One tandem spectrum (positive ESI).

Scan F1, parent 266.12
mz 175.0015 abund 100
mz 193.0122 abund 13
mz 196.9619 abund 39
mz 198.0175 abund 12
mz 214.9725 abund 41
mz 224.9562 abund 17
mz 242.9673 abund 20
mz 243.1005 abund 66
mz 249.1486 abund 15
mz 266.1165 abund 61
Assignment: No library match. Formula: undetermined. tR 7.2 min.

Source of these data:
Species named by the depositors: Pseudonitzschia
Mass spectrometer: Q-Exactive
This injection: extract: unfiltered; material: coastal seawater dissolved organic matter; setting: coastal seawater site
Title: Pseudonitzschia Metabolomes
